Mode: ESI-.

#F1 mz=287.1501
strong (>30%): 59.014 [C2H3O2-] 183.139 [C11H19O2-] 227.129 [C12H19O4- loss of C2H4O2] 245.139 287.150 [precursor]
medium (5-30%): 165.129 [C11H17O-] 169.123 [C10H17O2-] 184.142 199.134 [C11H19O3- loss of C3H4O3] 243.114
Interpretation: Composition C14H23O6-; not identified further. Confidence 1.00. Energy setting: 27.5.

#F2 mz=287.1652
strong (>30%): 117.071 [C9H9-] 287.165 [precursor]
medium (5-30%): 59.014 [C2H3O2-] 125.097 [C8H13O-] 231.139
weak (<5%): 118.074
Interpretation: A weak lead: FA 18:6;O, C18H24O3, [M-H]-. Confidence 0.68. Energy setting: 27.5.

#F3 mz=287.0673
strong (>30%): 215.046 [C11H7N2O3- loss of C3H4O2] 287.068 [precursor]
medium (5-30%): 183.056 [C11H7N2O-] 243.077
weak (<5%): 59.014 [C2H3O2-] 71.066 82.030 [C4H4NO-] 157.077 [C10H9N2-] 173.036 [C9H5N2O2-] 181.078 [C12H9N2-]
Interpretation: Best ion formula, uncertain: C14H11N2O5-. Confidence 0.77. Energy setting: 27.5.

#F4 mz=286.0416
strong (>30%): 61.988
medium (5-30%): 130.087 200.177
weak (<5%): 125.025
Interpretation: Tentative formulas, best first: C7H12NO11- (score 0.87, explains 62%). Energy setting: 27.5.

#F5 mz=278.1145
strong (>30%): 113.036 [C4H5N2O2-] 147.045 [C9H7O2-] 164.072 [C9H10NO2-] 278.115 [precursor]
medium (5-30%): 71.025 [C2H3N2O-] 98.025 [C4H4NO2-] 118.066 [C8H8N-] 130.062 [C4H8N3O2-] 175.088 [C10H11N2O-] 261.088
Interpretation: [M-H]- of C13H17N3O4; probably asparaginyl-phenylalanine, NC(=O)CC(N)C(=O)NC(Cc1ccccc1)C(=O)O or a near isomer. Confidence 0.84. Energy setting: 27.5.
Possible structures for C13H17N3O4 [M-H]- (probability): asparaginyl-phenylalanine, NC(=O)CC(N)C(=O)NC(Cc1ccccc1)C(=O)O: 0.84; other: 0.16

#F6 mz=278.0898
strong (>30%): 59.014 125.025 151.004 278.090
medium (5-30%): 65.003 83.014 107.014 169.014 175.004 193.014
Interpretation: Low-mass fragments fit 125.025 C6H5O3-, 83.014 C4H3O2-, 59.014 C2H3O2-. Energy setting: 27.5.

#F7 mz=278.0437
strong (>30%): 128.892 130.889 144.869 150.056 [C8H8NO2-] 180.066 [C9H10NO3- loss of CH3ClO3] 194.046 [C9H8NO4- loss of CH5ClO2] 242.067
medium (5-30%): 103.004 [C3H3O4-] 146.867 243.062
Interpretation: Best ion formula, uncertain: C10H13ClNO6-. Confidence 0.68. Energy setting: 27.5.

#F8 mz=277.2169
strong (>30%): 277.217 [precursor]
weak (<5%): 59.014 [C2H3O2-] 121.030 [C7H5O2-] 134.895 205.159
Interpretation: Best ion formula, uncertain: C18H29O2-. Confidence 0.54. Energy setting: 27.5.

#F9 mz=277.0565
strong (>30%): 103.004 [C3H3O4-]
medium (5-30%): 57.034 [C3H5O-] 59.014 [C2H3O2-] 61.988 71.014 [C3H3O2-] 83.014 [C4H3O2-] 101.024 [C4H5O3-] 125.024 [C6H5O3-] 128.035 193.035 [C6H9O7- loss of C4H4O2]
Interpretation: Likely formula C10H14O9 ([M-H]-, ion C10H13O9-). Confidence 0.80. Energy setting: 27.5.
Possible structures for C10H14O9 [M-H]- (probability): 4,5-diacetyloxy-3,6-dihydroxyoxane-2-carboxylic acid, CC(=O)OC1C(O)OC(C(=O)O)C(O)C1OC(C)=O: 0.19; 3,4-diacetyloxy-5,6-dihydroxyoxane-2-carboxylic acid, CC(=O)OC1C(C(=O)O)OC(O)C(O)C1OC(C)=O: 0.07; O=C(O)C(O)C(O)C(=O)OC1COC2C(O)COC12: 0.07; other: 0.67

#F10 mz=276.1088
strong (>30%): 71.014 [C3H3O2-] 161.046 [C6H9O5-]
medium (5-30%): 59.014 [C2H3O2-] 73.029 [C3H5O2-] 85.030 [C4H5O2-] 99.009 [C4H3O3-] 101.024 [C4H5O3-] 113.025 [C5H5O3-] 159.030 [C6H7O5-] 188.056 [C7H10NO5- loss of C4H8O2]
Interpretation: Likely formula C11H19NO7 ([M-H]-, ion C11H18NO7-). Confidence 0.74. Energy setting: 27.5.

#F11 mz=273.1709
strong (>30%): 111.082 [C7H11O-] 273.171 [precursor]
medium (5-30%): 59.014 [C2H3O2-] 99.082 [C6H11O-] 113.061 [C6H9O2-] 127.077 [C7H11O2-] 129.092 [C7H13O2-] 155.071 [C8H11O3-] 175.150 [C13H19- loss of CH6O5]
weak (<5%): 255.161 [C14H23O4- loss of H2O]
Interpretation: A weak lead: FA 14:1;O3, C14H26O5, [M-H]-. Confidence 0.56. Energy setting: 27.5.

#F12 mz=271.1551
strong (>30%): 59.014 [C2H3O2-] 115.040 [C5H7O3-] 271.155 [precursor]
medium (5-30%): 71.014 [C3H3O2-] 111.045 [C6H7O2-] 113.061 [C6H9O2-] 137.097 [C9H13O-] 139.077 [C8H11O2-] 145.051 [C6H9O4-] 253.144 [C14H21O4- loss of H2O]
Interpretation: A weak lead: FA 14:2;O3, C14H24O5, [M-H]-. Confidence 0.51. Energy setting: 27.5.

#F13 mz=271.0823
strong (>30%): 174.017 [C6H6O6-•]
medium (5-30%): 112.988 [C4HO4-] 143.046
Interpretation: Likely formula C12H16O7 ([M-H]-, ion C12H15O7-). Confidence 0.71. Energy setting: 27.5.

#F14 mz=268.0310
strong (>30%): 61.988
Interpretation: Tentative formulas, best first: C7H10NO10- (score 0.75, explains 63%). Energy setting: 27.5.

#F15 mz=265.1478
strong (>30%): 96.960 [HO4S-] 265.148 [precursor]
Interpretation: [M-H]- of C12H26O4S; probably Dodecyl sulfate, CCCCCCCCCCCCOS(=O)(=O)O or a near isomer. Class: Organic sulfuric acids and derivatives. Confidence 0.71. Energy setting: 27.5.
Possible structures for C12H26O4S [M-H]- (probability): Dodecyl sulfate, CCCCCCCCCCCCOS(=O)(=O)O: 0.71; other: 0.29

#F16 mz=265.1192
strong (>30%): 127.051 [C5H7N2O2-] 265.119 [precursor]
medium (5-30%): 73.041 [C2H5N2O-] 84.045 [C4H6NO-] 101.072 [C4H9N2O-] 119.050 [C8H7O-] 128.036 [C5H6NO3-] 164.072 [C9H10NO2-] 221.093 [C11H13N2O3- loss of C2H4O] 247.109 [C13H15N2O3- loss of H2O]
Interpretation: Tentatively gamma-glutamyltyramine, NC(CCC(=O)NCCc1ccc(O)cc1)C(=O)O (C13H18N2O4, [M-H]-). Confidence 0.66. Energy setting: 27.5.
Possible structures for C13H18N2O4 [M-H]- (probability): gamma-glutamyltyramine, NC(CCC(=O)NCCc1ccc(O)cc1)C(=O)O: 0.66; NC(CCC(=O)O)C(=O)NC1CCCc2occc21: 0.03; other: 0.31

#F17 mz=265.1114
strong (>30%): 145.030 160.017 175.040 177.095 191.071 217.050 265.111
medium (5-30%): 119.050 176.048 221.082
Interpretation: Low-mass fragments fit 119.050 C8H7O-. Energy setting: 27.5.

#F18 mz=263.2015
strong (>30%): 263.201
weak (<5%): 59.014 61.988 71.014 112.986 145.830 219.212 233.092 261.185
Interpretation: Precursor loses CO2 to 219.212. Tentative formulas, best first: C17H27O2- (score 0.63, explains 47%). Assuming C17H27O2-: fragment formulas: 219.212 C16H27-, 71.014 C3H3O2-, 59.014 C2H3O2-. Energy setting: 27.5.

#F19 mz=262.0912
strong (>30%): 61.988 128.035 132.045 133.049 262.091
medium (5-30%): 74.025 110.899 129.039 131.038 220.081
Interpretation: Precursor loses C2H2O to 220.081, C5H7NO3 to 133.049. Low-mass fragments fit 74.025 C2H4NO2-. Energy setting: 27.5.

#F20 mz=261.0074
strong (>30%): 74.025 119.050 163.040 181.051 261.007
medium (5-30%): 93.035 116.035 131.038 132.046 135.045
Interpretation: Precursor loses SO3 to 181.051. Tentative formulas, best first: C9H9O7S- (score 0.54, explains 50%). Assuming C9H9O7S-: fragment formulas: 181.051 C9H9O4-, 163.040 C9H7O3-, 135.045 C8H7O2-, 119.050 C8H7O-, 93.035 C6H5O-. Energy setting: 27.5.

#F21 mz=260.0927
strong (>30%): 189.092 [C12H13O2- loss of C2HNO2] 260.093 [precursor]
medium (5-30%): 159.045 [C10H7O2-] 174.069 [C11H10O2-•] 201.056 [C12H9O3- loss of C2H5NO] 211.134 217.088 [C13H13O3- loss of HNCO] 232.098
weak (<5%): 202.064 216.079
Interpretation: Likely formula C14H15NO4 ([M-H]-, ion C14H14NO4-). Confidence 0.81. Energy setting: 27.5.
Possible structures for C14H15NO4 [M-H]- (probability): 2-(1,3-dioxoisoindol-2-yl)-3-methylpentanoic acid, CCC(C)C(C(=O)O)N1C(=O)c2ccccc2C1=O: 0.06; COc1ccc2c(c1)CCCC2C1OC(=O)NC1=O: 0.05; other: 0.89

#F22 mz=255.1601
strong (>30%): 59.014 [C2H3O2-] 255.160 [precursor]
Interpretation: Likely formula C14H24O4 ([M-H]-, ion C14H23O4-). Confidence 0.88. Energy setting: 27.5.

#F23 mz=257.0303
strong (>30%): 167.046 229.035 257.030 [precursor]
medium (5-30%): 71.014 [C3H3O2-] 81.035 [C5H5O-] 83.014 [C4H3O2-] 95.050 [C6H7O-] 97.029 [C5H5O2-] 107.050 [C7H7O-] 109.029 [C6H5O2-]
Interpretation: Composition C10H9O8-; not identified further. Confidence 1.00. Energy setting: 27.5.

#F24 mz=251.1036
strong (>30%): 73.041 [C2H5N2O-] 221.093 [C11H13N2O3- loss of CH2O] 251.103 [precursor]
medium (5-30%): 120.997 147.045 [C9H7O2-] 163.043 164.072 [C9H10NO2- loss of C3H5NO2] 165.019 [C8H5O4- loss of C4H10N2] 192.030 [C9H6NO4- loss of C3H9N]
weak (<5%): 99.009 [C4H3O3-]
Interpretation: [M-H]- of C12H16N2O4; probably Ser-phe, NC(CO)C(=O)NC(Cc1ccccc1)C(=O)O or a near isomer. Confidence 0.86. Energy setting: 27.5.
Possible structures for C12H16N2O4 [M-H]- (probability): Ser-phe, NC(CO)C(=O)NC(Cc1ccccc1)C(=O)O: 0.86; other: 0.14

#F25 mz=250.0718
strong (>30%): 147.045 [C9H7O2-] 164.072 [C9H10NO2- loss of C3H2O3] 206.082 [C11H12NO3- loss of CO2]
medium (5-30%): 58.030 [C2H4NO-] 59.014 [C2H3O2-] 70.030 [C3H4NO-] 72.009 [C2H2NO2-] 91.055 [C7H7-] 145.049 191.054
Interpretation: Tentatively n-carboxyacetyl-d-phenylalanine, O=C(O)CC(=O)NC(Cc1ccccc1)C(=O)O (C12H13NO5, [M-H]-). Class: Carboxylic acids and derivatives. Confidence 0.70. Energy setting: 27.5.
Possible structures for C12H13NO5 [M-H]- (probability): n-carboxyacetyl-d-phenylalanine, O=C(O)CC(=O)NC(Cc1ccccc1)C(=O)O: 0.70; other: 0.30

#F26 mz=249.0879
strong (>30%): 144.046 [C9H6NO-] 146.061 [C9H8NO-] 190.051 [C10H8NO3- loss of C2H5NO]
medium (5-30%): 58.030 [C2H4NO-] 118.066 [C8H8N-] 127.051 [C5H7N2O2-] 128.051 [C9H6N-] 131.038 [C8H5NO-•] 172.040 [C10H6NO2- loss of C2H7NO2]
Interpretation: Likely 2-acetamido-4-(2-aminophenyl)-4-oxobutanoic acid, CC(=O)NC(CC(=O)c1ccccc1N)C(=O)O (C12H14N2O4, [M-H]-). Confidence 0.83. Energy setting: 27.5.
Possible structures for C12H14N2O4 [M-H]- (probability): 2-acetamido-4-(2-aminophenyl)-4-oxobutanoic acid, CC(=O)NC(CC(=O)c1ccccc1N)C(=O)O: 0.83; other: 0.17

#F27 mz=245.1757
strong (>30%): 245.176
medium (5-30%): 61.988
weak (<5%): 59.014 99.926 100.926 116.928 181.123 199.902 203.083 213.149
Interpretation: Low-mass fragments fit 59.014 C2H3O2-. Energy setting: 27.5.

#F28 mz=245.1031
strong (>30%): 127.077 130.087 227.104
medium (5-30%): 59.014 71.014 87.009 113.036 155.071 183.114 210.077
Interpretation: Likely formula C11H18O6 ([M-H]-, ion C11H17O6-). Some main peaks are unassigned, so the spectrum may be mixed. Energy setting: 27.5.

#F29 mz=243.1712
strong (>30%): 130.087 [C6H12NO2-] 243.171 [precursor]
medium (5-30%): 199.182 [C11H23N2O- loss of CO2]
weak (<5%): 129.104 [C6H13N2O-]
Interpretation: Likely formula C12H24N2O3 ([M-H]-, ion C12H23N2O3-). Confidence 0.97. Energy setting: 27.5.
Possible structures for C12H24N2O3 [M-H]- (probability): Leucylleucine, CC(C)CC(N)C(=O)NC(CC(C)C)C(=O)O: 0.30; H-Leu-Ile-OH, CCC(C)C(NC(=O)C(N)CC(C)C)C(=O)O: 0.13; H-Ile-Leu-OH, CCC(C)C(N)C(=O)NC(CC(C)C)C(=O)O: 0.05; Isoleucylisoleucine, CCC(C)C(N)C(=O)NC(C(=O)O)C(C)CC: 0.04; other: 0.48

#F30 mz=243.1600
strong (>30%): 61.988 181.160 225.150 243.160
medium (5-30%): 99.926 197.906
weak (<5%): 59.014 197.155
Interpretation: Composition C13H23O4-; not identified further. Energy setting: 27.5.

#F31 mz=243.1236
strong (>30%): 207.103 [C12H15O3- loss of 2 H2O] 225.113 [C12H17O4- loss of H2O] 243.124 [precursor]
medium (5-30%): 97.030 [C5H5O2-] 99.009 [C4H3O3-] 125.097 [C8H13O-] 163.113 [C11H15O- loss of CH4O4] 181.123 [C11H17O2- loss of CH2O3] 199.134 [C11H19O3- loss of CO2]
weak (<5%): 71.050 [C4H7O-]
Interpretation: Tentatively 4-Oxododecanedioic acid, O=C(O)CCCCCCCC(=O)CCC(=O)O (C12H20O5, [M-H]-). Confidence 0.69. Energy setting: 27.5.
Possible structures for C12H20O5 [M-H]- (probability): 4-Oxododecanedioic acid, O=C(O)CCCCCCCC(=O)CCC(=O)O: 0.69; 2,3,5,5-tetramethyl-4-oxooctanedioic acid, CC(C(=O)O)C(C)C(=O)C(C)(C)CCC(=O)O: 0.04; other: 0.27

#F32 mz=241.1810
strong (>30%): 241.181 [precursor]
medium (5-30%): 61.988 99.082 [C6H11O-] 141.092 [C8H13O2-]
weak (<5%): 59.014 [C2H3O2-] 69.921 103.920 113.097 [C7H13O-] 123.082 [C8H11O-] 223.170 [C14H23O2- loss of H2O]
Interpretation: Composition C14H25O3-; not identified further. Confidence 1.00. Energy setting: 27.5.

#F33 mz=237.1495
strong (>30%): 237.150 [precursor]
medium (5-30%): 57.034 [C3H5O-] 59.014 [C2H3O2-] 61.988
weak (<5%): 83.050 [C5H7O-] 116.929 167.108 [C10H15O2- loss of C4H6O] 179.108 [C11H15O2- loss of C3H6O] 193.161 [C13H21O- loss of CO2] 195.139 [C12H19O2- loss of C2H2O]
Interpretation: Composition C14H21O3-; not identified further. Confidence 1.00. Energy setting: 27.5.

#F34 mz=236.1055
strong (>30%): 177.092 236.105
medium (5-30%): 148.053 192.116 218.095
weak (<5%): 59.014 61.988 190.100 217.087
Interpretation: Precursor loses H2O to 218.095, CO2 to 192.116. Energy setting: 27.5.

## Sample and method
Source given for the study: Sedum alfredii
MS platform: Q Exactive
Dataset: Reference metabolome of Sedum alfredii, several tissues, redundant spectra removed
